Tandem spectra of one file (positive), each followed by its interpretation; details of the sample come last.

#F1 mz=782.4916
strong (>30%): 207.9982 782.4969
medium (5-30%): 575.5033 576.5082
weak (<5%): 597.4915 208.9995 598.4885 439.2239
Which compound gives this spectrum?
Formula: undetermined. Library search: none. Retention time: 1.8 min.

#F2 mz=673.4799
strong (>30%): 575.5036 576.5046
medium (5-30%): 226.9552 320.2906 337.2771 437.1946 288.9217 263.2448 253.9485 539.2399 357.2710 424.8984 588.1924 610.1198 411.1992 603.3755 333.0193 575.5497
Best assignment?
Ion C37H70O8P+, likely [M+H]+ of C37H69O8P; structure open. Much of the strong signal is not assigned to this ion. Retention time: 1.9 min.

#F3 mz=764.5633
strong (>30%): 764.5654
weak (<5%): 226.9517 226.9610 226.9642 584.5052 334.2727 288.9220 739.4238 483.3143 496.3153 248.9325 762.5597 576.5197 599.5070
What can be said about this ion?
Ion formula probably C42H79NNaO9+. This ion alone may not settle the call. Retention time: 1.9 min.

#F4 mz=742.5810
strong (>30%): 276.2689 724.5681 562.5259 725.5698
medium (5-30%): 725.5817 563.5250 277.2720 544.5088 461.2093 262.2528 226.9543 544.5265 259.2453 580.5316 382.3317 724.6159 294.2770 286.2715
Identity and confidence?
A weak lead: HexCer 36:2;O3, C42H79NO9, [M+H]+. A better scan would help confirm this. Confidence 0.52. Retention time: 1.9 min.
Assigned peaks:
  m/z 259.2453 C19H31+
  m/z 262.2528 C18H32N+
  m/z 276.2689 C19H34N+
  m/z 286.2715 C17H36NO2+
  m/z 294.2770 C19H36NO+
  m/z 382.3317 C23H44NO3+
  m/z 544.5088 C36H66NO2+
  m/z 544.5265 C33H70NO4+
  m/z 562.5259 C36H68NO3+
  m/z 563.5250 C40H67O+
  m/z 580.5316 C36H70NO4+
  m/z 724.5681 C42H78NO8+ loss of H2O

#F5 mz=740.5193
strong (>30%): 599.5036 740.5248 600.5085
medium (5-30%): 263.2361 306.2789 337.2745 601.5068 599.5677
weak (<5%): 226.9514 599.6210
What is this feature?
A weak lead: PE 36:4, C41H74NO8P, [M+H]+. Confidence 0.51. Retention time: 2.0 min.
Assigned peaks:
  m/z 263.2361 C18H31O+
  m/z 306.2789 C20H36NO+
  m/z 337.2745 C21H37O3+
  m/z 599.5036 C39H67O4+
  m/z 600.5085 C35H71NO4P+
  m/z 740.5248 precursor

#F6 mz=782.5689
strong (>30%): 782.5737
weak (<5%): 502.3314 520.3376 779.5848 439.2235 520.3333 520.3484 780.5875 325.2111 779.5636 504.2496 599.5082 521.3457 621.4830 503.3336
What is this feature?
Probably PC 36:4, C44H80NO8P, as [M+H]+. This ion alone may not settle the call. Confidence 0.73. Retention time: 2.1 min.
Assigned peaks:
  m/z 439.2235 C23H36O6P+
  m/z 502.3314 C26H49NO6P+
  m/z 520.3376 C26H51NO7P+
  m/z 599.5082 C39H67O4+
  m/z 782.5737 precursor

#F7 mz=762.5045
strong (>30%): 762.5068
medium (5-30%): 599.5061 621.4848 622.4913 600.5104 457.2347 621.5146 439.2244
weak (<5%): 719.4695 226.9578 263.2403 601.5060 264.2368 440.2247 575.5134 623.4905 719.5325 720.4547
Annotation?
Probably PE 36:4, C41H74NO8P, as [M+Na]+. This ion alone may not settle the call. Confidence 0.89. Retention time: 2.1 min.
Assigned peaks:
  m/z 263.2403 C18H31O+
  m/z 621.4848 C39H66NaO4+
  m/z 719.4695 C39H69NaO8P+ loss of C2H5N
  m/z 720.4547 C38H68NNaO8P+ loss of C3H6
  m/z 762.5068 precursor

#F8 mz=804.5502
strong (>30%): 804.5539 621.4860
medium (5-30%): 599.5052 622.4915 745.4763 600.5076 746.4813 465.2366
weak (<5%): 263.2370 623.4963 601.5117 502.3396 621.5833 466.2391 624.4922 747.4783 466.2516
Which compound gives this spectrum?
Ion C44H80NNaO8P+, likely [M+Na]+ of C44H80NO8P; structure open. Class: Glycerophospholipids. A better scan would help confirm this. Confidence 0.83. Retention time: 2.1 min.
Assigned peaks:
  m/z 745.4763 C41H71NaO8P+ loss of C3H9N
  m/z 746.4813 C40H70NNaO8P+ loss of C4H10
  m/z 804.5539 precursor
